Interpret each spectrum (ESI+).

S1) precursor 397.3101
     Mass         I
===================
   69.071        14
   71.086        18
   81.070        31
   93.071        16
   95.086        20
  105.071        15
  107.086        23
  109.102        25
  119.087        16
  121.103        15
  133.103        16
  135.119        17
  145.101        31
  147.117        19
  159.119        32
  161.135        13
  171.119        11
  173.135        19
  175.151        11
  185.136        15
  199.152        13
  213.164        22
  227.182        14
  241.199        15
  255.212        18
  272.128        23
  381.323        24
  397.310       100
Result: The ion is C27H41O2+. This scan alone may not settle the call. Elutes at 4.6 min.

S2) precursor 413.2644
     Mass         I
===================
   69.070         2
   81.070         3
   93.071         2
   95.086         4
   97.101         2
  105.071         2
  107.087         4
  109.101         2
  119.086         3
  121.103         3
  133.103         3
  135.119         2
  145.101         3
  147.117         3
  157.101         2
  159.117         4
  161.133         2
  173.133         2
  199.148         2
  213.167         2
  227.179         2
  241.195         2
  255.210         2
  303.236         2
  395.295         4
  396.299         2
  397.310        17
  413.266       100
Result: The ion is C24H38NaO4+. Elutes at 4.6 min.

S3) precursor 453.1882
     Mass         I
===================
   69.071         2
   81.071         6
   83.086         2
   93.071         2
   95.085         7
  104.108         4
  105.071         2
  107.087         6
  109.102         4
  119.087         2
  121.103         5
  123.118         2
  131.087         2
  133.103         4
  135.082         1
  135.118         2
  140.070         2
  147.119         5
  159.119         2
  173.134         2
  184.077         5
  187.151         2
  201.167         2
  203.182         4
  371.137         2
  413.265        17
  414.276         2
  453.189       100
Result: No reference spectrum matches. No formula scored well. Low-mass fragments fit 123.118 C9H15+, 105.071 C8H9+, 95.085 C7H11+, 93.071 C7H9+, 83.086 C6H11+, 81.071 C6H9+, 69.071 C5H9+. Elutes at 4.7 min.

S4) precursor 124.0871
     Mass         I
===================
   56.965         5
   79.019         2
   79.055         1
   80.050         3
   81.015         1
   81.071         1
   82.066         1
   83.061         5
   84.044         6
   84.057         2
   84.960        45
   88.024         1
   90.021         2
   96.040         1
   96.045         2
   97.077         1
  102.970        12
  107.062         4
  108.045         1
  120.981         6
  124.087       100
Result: Best ion formula, uncertain: C6H10N3+. The call may need more than this one scan. Elutes at 4.7 min.

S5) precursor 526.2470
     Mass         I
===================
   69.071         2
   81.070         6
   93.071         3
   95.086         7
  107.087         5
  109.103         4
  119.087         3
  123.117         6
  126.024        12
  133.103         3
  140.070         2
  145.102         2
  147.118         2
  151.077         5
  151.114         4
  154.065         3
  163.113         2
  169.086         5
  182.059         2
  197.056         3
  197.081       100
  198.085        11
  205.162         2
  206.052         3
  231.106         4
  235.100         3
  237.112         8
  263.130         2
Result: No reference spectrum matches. No formula scored well. Low-mass fragments fit 123.117 C9H15+, 95.086 C7H11+, 81.070 C6H9+. Elutes at 4.7 min.

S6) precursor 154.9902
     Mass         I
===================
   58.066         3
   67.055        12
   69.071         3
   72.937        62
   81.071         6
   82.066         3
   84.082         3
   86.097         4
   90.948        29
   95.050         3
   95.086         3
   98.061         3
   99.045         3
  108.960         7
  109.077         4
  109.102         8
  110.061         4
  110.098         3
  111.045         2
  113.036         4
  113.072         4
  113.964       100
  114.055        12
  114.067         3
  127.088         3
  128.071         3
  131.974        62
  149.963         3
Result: Likely inorganic or metal-containing ion. Elutes at 4.7 min.

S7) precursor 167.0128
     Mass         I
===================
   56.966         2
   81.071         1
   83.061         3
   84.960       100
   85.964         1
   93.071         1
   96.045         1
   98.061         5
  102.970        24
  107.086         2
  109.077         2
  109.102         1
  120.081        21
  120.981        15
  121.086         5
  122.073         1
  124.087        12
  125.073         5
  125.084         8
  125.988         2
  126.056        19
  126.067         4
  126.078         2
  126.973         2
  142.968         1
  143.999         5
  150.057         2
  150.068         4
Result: Likely calcium adduct ion: CaC5H7N2O2+. This scan alone may not settle the call. Elutes at 4.7 min.

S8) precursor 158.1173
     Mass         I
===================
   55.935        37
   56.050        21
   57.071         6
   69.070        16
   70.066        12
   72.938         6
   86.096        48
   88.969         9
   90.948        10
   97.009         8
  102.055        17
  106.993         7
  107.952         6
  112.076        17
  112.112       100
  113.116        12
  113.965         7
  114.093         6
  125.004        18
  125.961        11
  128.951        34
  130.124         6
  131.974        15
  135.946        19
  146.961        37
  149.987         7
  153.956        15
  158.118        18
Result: C8H16NO2+; most likely C8H15NO2 as [M+H]+. No structure assigned. Elutes at 4.7 min.
Peak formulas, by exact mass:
56.050 C3H6N+
57.071 C4H9+
69.070 C5H9+ (C3H7NO2 lost)
70.066 C4H8N+ (C4H8O2 lost)
86.096 C5H12N+ (C3H4O2 lost)
102.055 C4H8NO2+ (C4H8 lost)
112.076 C6H10NO+ (C2H6O lost)
112.112 C7H14N+ (CH2O2 lost)
158.118 C8H16NO2+ precursor

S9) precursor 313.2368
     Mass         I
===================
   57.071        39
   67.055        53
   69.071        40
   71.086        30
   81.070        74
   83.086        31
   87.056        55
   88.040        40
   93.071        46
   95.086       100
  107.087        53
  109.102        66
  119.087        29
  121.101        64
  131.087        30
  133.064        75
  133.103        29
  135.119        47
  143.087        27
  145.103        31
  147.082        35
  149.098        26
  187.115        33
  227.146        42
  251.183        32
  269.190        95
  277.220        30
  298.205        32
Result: The ion is C18H33O4+. This scan alone may not settle the call. Elutes at 4.7 min.

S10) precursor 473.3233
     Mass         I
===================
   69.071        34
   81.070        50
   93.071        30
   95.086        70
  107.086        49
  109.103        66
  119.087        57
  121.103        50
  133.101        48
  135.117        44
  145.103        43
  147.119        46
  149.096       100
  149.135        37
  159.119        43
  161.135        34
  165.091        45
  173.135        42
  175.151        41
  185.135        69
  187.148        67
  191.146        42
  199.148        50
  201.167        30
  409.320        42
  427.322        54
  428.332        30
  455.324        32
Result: C29H45O5+; most likely C29H44O5 as [M+H]+. No structure assigned. Elutes at 4.7 min.

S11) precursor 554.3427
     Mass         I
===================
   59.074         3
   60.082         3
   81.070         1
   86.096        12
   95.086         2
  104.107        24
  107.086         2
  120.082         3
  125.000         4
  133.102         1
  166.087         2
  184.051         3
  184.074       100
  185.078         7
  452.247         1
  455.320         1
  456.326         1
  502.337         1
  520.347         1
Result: A weak lead: PC 18:0;O, C26H52NO9P, [M+H]+. Elutes at 4.7 min.
Peak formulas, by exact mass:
86.096 C5H12N+
104.107 C5H14NO+
125.000 C2H6O4P+
184.074 C5H15NO4P+

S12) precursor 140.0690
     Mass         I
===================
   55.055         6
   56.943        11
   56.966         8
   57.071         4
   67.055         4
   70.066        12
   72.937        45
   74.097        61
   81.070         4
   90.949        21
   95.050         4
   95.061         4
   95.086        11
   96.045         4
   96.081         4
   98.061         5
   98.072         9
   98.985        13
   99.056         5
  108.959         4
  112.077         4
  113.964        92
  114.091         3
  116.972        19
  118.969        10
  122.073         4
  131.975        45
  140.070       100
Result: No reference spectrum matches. No formula scored well. Low-mass fragments fit 99.056 C4H7N2O+, 98.061 C5H8NO+, 70.066 C4H8N+, 55.055 C4H7+. Elutes at 4.7 min.

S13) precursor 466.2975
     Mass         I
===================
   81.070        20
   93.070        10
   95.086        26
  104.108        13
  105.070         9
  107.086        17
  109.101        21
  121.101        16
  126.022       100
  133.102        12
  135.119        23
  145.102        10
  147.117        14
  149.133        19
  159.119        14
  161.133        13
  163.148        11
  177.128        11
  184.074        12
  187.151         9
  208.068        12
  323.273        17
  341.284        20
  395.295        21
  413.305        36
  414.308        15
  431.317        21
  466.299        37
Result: Likely Taurolithocholic acid, CC(CCC(=O)NCCS(=O)(=O)O)C1CCC2C3CCC4CC(O)CCC4(C)C3CCC12C or a close isomer (C26H45NO5S, [M+H-H2O]+). Class: Steroids and steroid derivatives. This scan alone may not settle the call. Elutes at 4.7 min.
Peak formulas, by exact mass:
81.070 C6H9+
93.070 C7H9+
95.086 C7H11+
105.070 C8H9+
107.086 C8H11+
109.101 C8H13+
121.101 C9H13+
126.022 C2H8NO3S+
133.102 C10H13+
145.102 C11H13+
147.117 C11H15+
149.133 C11H17+
161.133 C12H17+
163.148 C12H19+
177.128 C12H17O+
184.074 C9H12O4+•
187.151 C11H23S+
323.273 C24H35+
341.284 C24H37O+
466.299 C26H44NO4S+ precursor
Structure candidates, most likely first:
Taurolithocholic acid, CC(CCC(=O)NCCS(=O)(=O)O)C1CCC2C3CCC4CC(O)CCC4(C)C3CCC12C as [M+H-H2O]+ 0.25
CC(CCC(=O)NCCS(=O)(=O)O)C1CCC2=C3CCC4CCCCC4(C)C3CCC21C as [M+H]+ (in silico) 0.03
none of these 0.72

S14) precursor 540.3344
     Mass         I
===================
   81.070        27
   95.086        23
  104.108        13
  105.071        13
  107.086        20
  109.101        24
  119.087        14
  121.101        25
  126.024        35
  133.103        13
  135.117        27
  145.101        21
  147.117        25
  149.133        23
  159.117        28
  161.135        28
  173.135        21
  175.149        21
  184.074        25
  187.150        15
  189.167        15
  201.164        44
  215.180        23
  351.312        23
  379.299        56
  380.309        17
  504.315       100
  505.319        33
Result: The ion is C29H50NO6S+. Class: Steroids and steroid derivatives. This scan alone may not settle the call. Elutes at 4.7 min.
Peak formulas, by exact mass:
81.070 C6H9+
95.086 C7H11+
105.071 C8H9+
107.086 C8H11+
109.101 C8H13+
121.101 C9H13+
135.117 C10H15+
145.101 C11H13+
147.117 C11H15+
149.133 C11H17+
159.117 C12H15+
173.135 C10H21S+
175.149 C13H19+
184.074 C9H12O4+•
189.167 C11H25S+
201.164 C15H21+
215.180 C16H23+
379.299 C27H39O+
380.309 C27H40O+•
504.315 C29H46NO4S+ (2 H2O lost)

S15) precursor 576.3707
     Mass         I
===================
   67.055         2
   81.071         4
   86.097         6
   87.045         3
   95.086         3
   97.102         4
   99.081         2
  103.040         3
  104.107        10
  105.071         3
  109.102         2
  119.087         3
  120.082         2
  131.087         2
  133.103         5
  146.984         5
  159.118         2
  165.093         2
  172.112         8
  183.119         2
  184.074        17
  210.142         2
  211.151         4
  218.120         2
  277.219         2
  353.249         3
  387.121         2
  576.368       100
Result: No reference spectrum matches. No formula scored well. Low-mass fragments fit 172.112 C12H14N+, 120.082 C8H10N+, 105.071 C8H9+, 104.107 C5H14NO+, 103.040 C4H7O3+, 99.081 C6H11O+, 97.102 C7H13+, 95.086 C7H11+, 87.045 C4H7O2+, 86.097 C5H12N+, 81.071 C6H9+, 67.055 C5H7+. Elutes at 4.7 min.

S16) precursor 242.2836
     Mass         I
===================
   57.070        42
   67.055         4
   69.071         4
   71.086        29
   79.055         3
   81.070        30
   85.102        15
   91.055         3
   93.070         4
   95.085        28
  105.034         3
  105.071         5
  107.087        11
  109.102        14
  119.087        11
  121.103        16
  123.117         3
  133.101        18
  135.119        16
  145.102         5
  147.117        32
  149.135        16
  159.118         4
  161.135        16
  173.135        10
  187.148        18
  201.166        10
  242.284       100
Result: The ion is C16H36N+. This scan alone may not settle the call. Elutes at 4.7 min.

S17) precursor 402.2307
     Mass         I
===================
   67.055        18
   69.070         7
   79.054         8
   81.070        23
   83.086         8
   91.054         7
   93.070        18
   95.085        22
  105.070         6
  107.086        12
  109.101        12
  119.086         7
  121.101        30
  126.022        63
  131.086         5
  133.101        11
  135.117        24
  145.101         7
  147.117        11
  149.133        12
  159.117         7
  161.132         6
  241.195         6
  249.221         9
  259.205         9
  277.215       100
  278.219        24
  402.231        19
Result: A weak lead: FA 18:3;O amide of taurine, C20H35NO5S, [M+H]+. Elutes at 4.7 min.
Peak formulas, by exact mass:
67.055 C5H7+
69.070 C5H9+
79.054 C6H7+
81.070 C6H9+
83.086 C6H11+
91.054 C7H7+
93.070 C7H9+
95.085 C7H11+
105.070 C8H9+
107.086 C8H11+
109.101 C8H13+
119.086 C9H11+
121.101 C9H13+
126.022 C2H8NO3S+
131.086 C10H11+
133.101 C10H13+
135.117 C10H15+
145.101 C11H13+
147.117 C11H15+
149.133 C11H17+
159.117 C12H15+
161.132 C12H17+
241.195 C18H25+
249.221 C17H29O+
259.205 C18H27O+
277.215 C18H29O2+
402.231 C20H36NO5S+ precursor

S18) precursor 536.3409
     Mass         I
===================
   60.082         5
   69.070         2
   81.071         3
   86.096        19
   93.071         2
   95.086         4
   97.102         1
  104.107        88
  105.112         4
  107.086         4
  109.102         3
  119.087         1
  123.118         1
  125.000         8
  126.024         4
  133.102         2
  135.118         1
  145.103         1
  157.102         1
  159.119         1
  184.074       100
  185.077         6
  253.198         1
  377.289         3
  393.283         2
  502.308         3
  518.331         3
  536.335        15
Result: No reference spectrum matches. No formula scored well. Low-mass fragments fit 104.107 C5H14NO+, 86.096 C5H12N+. Elutes at 4.8 min.

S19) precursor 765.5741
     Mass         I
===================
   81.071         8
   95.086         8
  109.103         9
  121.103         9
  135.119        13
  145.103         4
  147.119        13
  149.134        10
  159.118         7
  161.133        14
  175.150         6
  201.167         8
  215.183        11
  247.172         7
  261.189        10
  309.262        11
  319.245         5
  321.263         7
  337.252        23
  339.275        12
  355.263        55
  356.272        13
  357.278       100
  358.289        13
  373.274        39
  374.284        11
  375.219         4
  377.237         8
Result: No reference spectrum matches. No formula scored well. Low-mass fragments fit 161.133 C12H17+, 95.086 C7H11+, 81.071 C6H9+. Elutes at 4.8 min.

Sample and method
Organism: Mus musculus
Instrument: Q-Exactive
Preparation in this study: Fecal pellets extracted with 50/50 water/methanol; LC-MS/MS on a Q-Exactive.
Latitude and longitude as deposited: 32.84 N, 117.26 W
Genotype: LDLR knockout
Time: collection 17
Cage: 1
Dose: 8 weeks
Material: feces
Medium: high-fat diet
Setting: In chamber
Treatment: intermittent hypoxia (IHH)
Extract: 50/50 water/methanol
Dataset: Mouse Fecal Metabolites
MassIVE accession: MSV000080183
